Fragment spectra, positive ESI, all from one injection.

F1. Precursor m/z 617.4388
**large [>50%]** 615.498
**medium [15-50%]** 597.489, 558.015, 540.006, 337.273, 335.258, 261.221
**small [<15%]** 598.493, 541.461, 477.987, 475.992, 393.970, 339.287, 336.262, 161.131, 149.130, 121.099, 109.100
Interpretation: Best ion formula, uncertain: C37H61O7+. This ion alone may not settle the call. Much of the strong signal is not assigned to this ion. Eluted at 9.9 min.

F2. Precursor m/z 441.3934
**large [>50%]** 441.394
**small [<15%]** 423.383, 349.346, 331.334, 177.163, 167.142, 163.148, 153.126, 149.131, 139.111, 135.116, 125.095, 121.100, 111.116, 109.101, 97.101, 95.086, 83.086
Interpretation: A weak lead: MG 24:1, C27H52O4, [M+H]+. Eluted at 9.0 min.
Assigned peaks: 83.086 C6H11+; 95.086 C7H11+; 97.101 C7H13+; 109.101 C8H13+; 111.116 C8H15+; 121.100 C9H13+; 125.095 C8H13O+; 135.116 C10H15+; 139.111 C9H15O+; 149.131 C11H17+; 153.126 C10H17O+; 163.148 C12H19+; 167.142 C11H19O+; 177.163 C13H21+; 331.334 C24H43+; 349.346 C24H45O+ (C3H8O3 lost); 423.383 C27H51O3+ (H2O lost); 441.394 C27H53O4+ precursor

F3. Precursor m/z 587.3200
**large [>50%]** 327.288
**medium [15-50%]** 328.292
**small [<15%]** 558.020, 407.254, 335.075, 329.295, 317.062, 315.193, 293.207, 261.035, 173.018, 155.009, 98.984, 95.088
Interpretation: A weak lead: LPI 17:0, C26H51O12P, [M+H]+. Eluted at 6.9 min.
Assigned peaks: 98.984 H4O4P+; 155.009 C3H8O5P+; 327.288 C20H39O3+

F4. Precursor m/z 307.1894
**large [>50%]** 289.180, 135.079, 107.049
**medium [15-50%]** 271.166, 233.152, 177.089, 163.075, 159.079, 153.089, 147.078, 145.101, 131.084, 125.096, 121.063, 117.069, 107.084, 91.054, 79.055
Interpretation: A weak lead: FA 18:5;O2, C18H26O4, [M+H]+. Eluted at 5.9 min.
Assigned peaks: 79.055 C6H7+; 91.054 C7H7+; 107.049 C7H7O+; 107.084 C8H11+; 117.069 C9H9+; 121.063 C8H9O+; 125.096 C8H13O+; 131.084 C10H11+; 135.079 C9H11O+; 145.101 C11H13+; 153.089 C9H13O2+; 159.079 C11H11O+; 163.075 C10H11O2+; 177.089 C11H13O2+; 233.152 C15H21O2+ (C3H6O2 lost); 271.166 C18H23O2+ (2 H2O lost); 289.180 C18H25O3+ (H2O lost)

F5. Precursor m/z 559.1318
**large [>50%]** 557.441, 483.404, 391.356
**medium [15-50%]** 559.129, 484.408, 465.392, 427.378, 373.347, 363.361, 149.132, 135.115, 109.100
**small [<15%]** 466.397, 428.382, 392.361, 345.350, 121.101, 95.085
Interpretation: Fragments with one fitting formula: 149.132 C11H17+, 121.101 C9H13+, 109.100 C8H13+, 95.085 C7H11+. Eluted at 9.0 min.

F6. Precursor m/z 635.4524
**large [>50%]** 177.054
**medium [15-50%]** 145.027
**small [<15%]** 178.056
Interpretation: [M+H]+ of C37H62O8; a weak lead is COc1cc(C=CC(=O)OCCCCCCCCCCCCCCCCCCCCCCCC(=O)OCC(O)CO)ccc1O or something close to it. Class: Cinnamic acids and derivatives. Eluted at 9.9 min.
Ranked candidates for C37H62O8 [M+H]+: COc1cc(C=CC(=O)OCCCCCCCCCCCCCCCCCCCCCCCC(=O)OCC(O)CO)ccc1O (0.24); COc1cc(C=CC(=O)OCC(O)COC(=O)CCCCCCCCCCCCCCCCCCCCCCCO)ccc1O (in silico) (0.03); not listed (0.73)
Assigned peaks: 145.027 C9H5O2+; 177.054 C10H9O3+

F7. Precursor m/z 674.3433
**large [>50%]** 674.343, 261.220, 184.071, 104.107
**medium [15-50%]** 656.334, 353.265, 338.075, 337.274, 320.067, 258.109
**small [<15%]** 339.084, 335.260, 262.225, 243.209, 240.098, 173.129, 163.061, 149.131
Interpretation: Fragments with one fitting formula: 104.107 C5H14NO+. Often a marker: 104.107 (choline); isomers are possible. Candidate ion formulas, none certain: C38H48N3O8+, score 0.10. Eluted at 6.4 min.

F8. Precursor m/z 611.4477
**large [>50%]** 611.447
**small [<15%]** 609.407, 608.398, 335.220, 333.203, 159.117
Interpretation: Fragments with one fitting formula: 159.117 C12H15+. Candidate ion formulas, none certain: C30H63N2O10+, score 0.09. Eluted at 9.3 min.

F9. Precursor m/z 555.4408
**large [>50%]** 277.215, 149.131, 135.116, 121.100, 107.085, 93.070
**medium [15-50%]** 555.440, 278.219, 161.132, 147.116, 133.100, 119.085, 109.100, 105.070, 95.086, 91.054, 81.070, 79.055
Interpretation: Best ion formula, uncertain: C31H59N2O6+. This ion alone may not settle the call. Eluted at 9.7 min.
Assigned peaks: 79.055 C6H7+; 81.070 C6H9+; 91.054 C7H7+; 93.070 C7H9+; 95.086 C7H11+; 105.070 C8H9+; 107.085 C8H11+; 109.100 C8H13+; 119.085 C9H11+; 121.100 C9H13+; 133.100 C10H13+; 135.116 C10H15+; 147.116 C11H15+; 149.131 C11H17+; 161.132 C12H17+; 277.215 C18H29O2+; 555.440 C31H59N2O6+ precursor

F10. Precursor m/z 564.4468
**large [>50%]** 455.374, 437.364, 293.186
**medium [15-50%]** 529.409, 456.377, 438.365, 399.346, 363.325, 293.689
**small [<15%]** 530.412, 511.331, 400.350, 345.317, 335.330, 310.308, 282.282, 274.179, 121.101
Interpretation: Ion C30H62NO8+, likely [M+NH4]+ of C30H58O8; structure open. Eluted at 8.4 min.

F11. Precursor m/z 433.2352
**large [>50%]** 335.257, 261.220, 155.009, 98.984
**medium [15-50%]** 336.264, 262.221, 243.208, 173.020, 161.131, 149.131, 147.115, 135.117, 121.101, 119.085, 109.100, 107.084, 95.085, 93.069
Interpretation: A weak lead: LPA 18:3, C21H37O7P, [M+H]+. Eluted at 6.7 min.
Assigned peaks: 93.069 C7H9+; 95.085 C7H11+; 98.984 H4O4P+; 107.084 C8H11+; 109.100 C8H13+; 119.085 C9H11+; 121.101 C9H13+; 135.117 C10H15+; 147.115 C11H15+; 149.131 C11H17+; 155.009 C3H8O5P+; 161.131 C12H17+; 173.020 C3H10O6P+; 243.208 C18H27+; 261.220 C18H29O+; 335.257 C21H35O3+ (H3PO4 lost); 336.264 C21H36O3+•

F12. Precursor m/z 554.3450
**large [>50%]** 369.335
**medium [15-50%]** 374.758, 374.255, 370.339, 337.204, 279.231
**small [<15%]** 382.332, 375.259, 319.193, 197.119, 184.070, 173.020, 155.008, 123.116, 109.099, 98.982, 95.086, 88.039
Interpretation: Ion C26H53NO9P+, likely [M+H]+ of C26H52NO9P; structure open. Class: Glycerophospholipids. Eluted at 8.1 min.
Assigned peaks: 88.039 C3H6NO2+; 95.086 C7H11+; 123.116 C9H15+; 173.020 C3H10O6P+; 197.119 C14H15N+•; 279.231 C18H31O2+; 369.335 C23H45O3+; 382.332 C23H44NO3+

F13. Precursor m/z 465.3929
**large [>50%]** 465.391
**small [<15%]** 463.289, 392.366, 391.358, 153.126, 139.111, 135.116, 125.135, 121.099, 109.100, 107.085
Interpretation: Best ion formula, uncertain: C29H53O4+. Eluted at 9.0 min.
Assigned peaks: 107.085 C8H11+; 109.100 C8H13+; 135.116 C10H15+; 139.111 C9H15O+; 153.126 C10H17O+; 465.391 C29H53O4+ precursor

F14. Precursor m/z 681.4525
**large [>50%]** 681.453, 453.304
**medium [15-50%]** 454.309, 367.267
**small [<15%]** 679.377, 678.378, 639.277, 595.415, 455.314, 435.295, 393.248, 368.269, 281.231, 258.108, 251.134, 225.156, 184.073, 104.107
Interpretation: Best ion formula, uncertain: C32H62N6NaO8+. Eluted at 7.2 min.
Assigned peaks: 104.107 C5H14NO+; 681.453 C32H62N6NaO8+ precursor

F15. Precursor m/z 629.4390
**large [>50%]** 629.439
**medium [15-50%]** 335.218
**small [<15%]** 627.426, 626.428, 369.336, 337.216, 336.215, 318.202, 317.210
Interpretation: Ion C36H62NaO7+, likely [M+Na]+ of C36H62O7; structure open. Eluted at 8.1 min.
Assigned peaks: 317.210 C20H29O3+; 337.216 C23H29O2+; 369.336 C23H45O3+; 629.439 C36H62NaO7+ precursor

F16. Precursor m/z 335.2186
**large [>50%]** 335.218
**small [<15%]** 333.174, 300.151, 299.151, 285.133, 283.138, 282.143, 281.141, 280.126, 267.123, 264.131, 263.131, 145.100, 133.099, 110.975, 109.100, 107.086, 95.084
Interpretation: Composition C18H32NaO4+; not identified further. This ion alone may not settle the call. Eluted at 6.0 min.

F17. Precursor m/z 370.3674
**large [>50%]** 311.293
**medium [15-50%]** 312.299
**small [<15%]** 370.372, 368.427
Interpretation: Likely Choline stearate, CCCCCCCCCCCCCCCCCC(=O)OCC[N+](C)(C)C or a close isomer (C23H48NO2, [M]+). Class: Organonitrogen compounds. Eluted at 8.6 min.
Ranked candidates for C23H48NO2 [M]+: Choline stearate, CCCCCCCCCCCCCCCCCC(=O)OCC[N+](C)(C)C (0.80); not listed (0.20)
Assigned peaks: 311.293 C20H39O2+ (C3H9N lost)

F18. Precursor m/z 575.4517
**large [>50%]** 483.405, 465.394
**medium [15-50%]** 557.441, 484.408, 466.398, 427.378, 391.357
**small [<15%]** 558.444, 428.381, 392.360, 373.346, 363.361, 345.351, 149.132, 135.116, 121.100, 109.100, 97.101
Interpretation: [M+H]+ of C32H62O8; a weak lead is bis[(2S)-2,3-dihydroxypropyl] hexacosanedioate, O=C(CCCCCCCCCCCCCCCCCCCCCCCCC(=O)OCC(O)CO)OCC(O)CO or something close to it. Class: Glycerolipids. Eluted at 9.0 min.
Ranked candidates for C32H62O8 [M+H]+: bis[(2S)-2,3-dihydroxypropyl] hexacosanedioate, O=C(CCCCCCCCCCCCCCCCCCCCCCCCC(=O)OCC(O)CO)OCC(O)CO (0.51); O=C(CCCCCCCCCCCCCCCCCCCCCCCCC(=O)OC(CO)CO)OC(CO)CO (in silico) (0.03); not listed (0.46)
Assigned peaks: 97.101 C7H13+; 109.100 C8H13+; 121.100 C9H13+; 135.116 C10H15+; 149.132 C11H17+; 363.361 C25H47O+; 427.378 C26H51O4+; 465.394 C29H53O4+; 483.405 C29H55O5+ (C3H8O3 lost); 557.441 C32H61O7+ (H2O lost)

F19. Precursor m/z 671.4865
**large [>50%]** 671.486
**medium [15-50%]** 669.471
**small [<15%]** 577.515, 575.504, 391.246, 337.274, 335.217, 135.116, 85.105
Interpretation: Best ion formula, uncertain: C39H68NaO7+. Eluted at 9.8 min.

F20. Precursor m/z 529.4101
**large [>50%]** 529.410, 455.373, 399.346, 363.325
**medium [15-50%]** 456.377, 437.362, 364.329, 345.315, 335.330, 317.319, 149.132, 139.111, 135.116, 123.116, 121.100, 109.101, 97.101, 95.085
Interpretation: Best ion formula, uncertain: C30H57O7+. Eluted at 8.3 min.
Assigned peaks: 95.085 C7H11+; 97.101 C7H13+; 109.101 C8H13+; 121.100 C9H13+; 123.116 C9H15+; 135.116 C10H15+; 139.111 C9H15O+; 149.132 C11H17+; 317.319 C23H41+; 335.330 C23H43O+; 363.325 C24H43O2+; 399.346 C24H47O4+; 437.362 C27H49O4+ (C3H8O3 lost); 455.373 C27H51O5+ (C3H6O2 lost); 529.410 C30H57O7+ precursor

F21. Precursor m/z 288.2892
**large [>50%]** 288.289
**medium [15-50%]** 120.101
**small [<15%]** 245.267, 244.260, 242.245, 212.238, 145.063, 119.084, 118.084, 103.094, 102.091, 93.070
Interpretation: [M]+ of C17H38NO2; a weak lead is dodecyl-bis(2-hydroxyethyl)-methylazanium, CCCCCCCCCCCC[N+](C)(CCO)CCO or something close to it. Class: Organonitrogen compounds. Eluted at 5.8 min.
Ranked candidates for C17H38NO2 [M]+: dodecyl-bis(2-hydroxyethyl)-methylazanium, CCCCCCCCCCCC[N+](C)(CCO)CCO (0.54); not listed (0.46)
Assigned peaks: 93.070 C7H9+; 102.091 C5H12NO+; 120.101 C5H14NO2+; 288.289 C17H38NO2+ precursor

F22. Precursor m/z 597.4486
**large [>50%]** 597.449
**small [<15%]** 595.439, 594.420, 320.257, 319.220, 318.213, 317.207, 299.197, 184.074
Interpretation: Candidate ion formulas, none certain: C33H61N2O7+, score 0.08. Eluted at 10.0 min.

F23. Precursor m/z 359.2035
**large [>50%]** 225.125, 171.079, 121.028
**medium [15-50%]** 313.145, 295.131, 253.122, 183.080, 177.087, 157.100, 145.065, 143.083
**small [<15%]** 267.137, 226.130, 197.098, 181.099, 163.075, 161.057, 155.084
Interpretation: Fragments with one fitting formula: 157.100 C12H13+, 155.084 C12H11+. Candidate ion formulas, none certain: C16H32NaO7+, score 0.13. Eluted at 4.9 min.

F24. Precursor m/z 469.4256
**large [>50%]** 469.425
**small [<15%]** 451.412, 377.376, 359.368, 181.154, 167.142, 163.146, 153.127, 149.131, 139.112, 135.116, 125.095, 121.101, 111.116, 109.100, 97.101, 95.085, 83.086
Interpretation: A weak lead: MG 26:1, C29H56O4, [M+H]+. Eluted at 9.6 min.
Assigned peaks: 83.086 C6H11+; 95.085 C7H11+; 97.101 C7H13+; 109.100 C8H13+; 111.116 C8H15+; 121.101 C9H13+; 125.095 C8H13O+; 135.116 C10H15+; 139.112 C9H15O+; 149.131 C11H17+; 153.127 C10H17O+; 167.142 C11H19O+; 377.376 C26H49O+ (C3H8O3 lost); 451.412 C29H55O3+ (H2O lost); 469.425 C29H57O4+ precursor

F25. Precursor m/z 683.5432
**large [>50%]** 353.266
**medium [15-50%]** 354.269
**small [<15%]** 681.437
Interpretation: Composition C38H76NaO8+; not identified further. A better scan would help confirm this. Eluted at 8.5 min.

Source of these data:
Source given for the study: food metagenome
Acquired on: maXis
Study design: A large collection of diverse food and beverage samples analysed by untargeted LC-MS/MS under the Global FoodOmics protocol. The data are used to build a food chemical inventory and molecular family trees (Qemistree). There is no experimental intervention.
Sample: material: chia seed black organic superfood; method: dilution 1x
Dataset: GFOP - subsets - Qemistree
MassIVE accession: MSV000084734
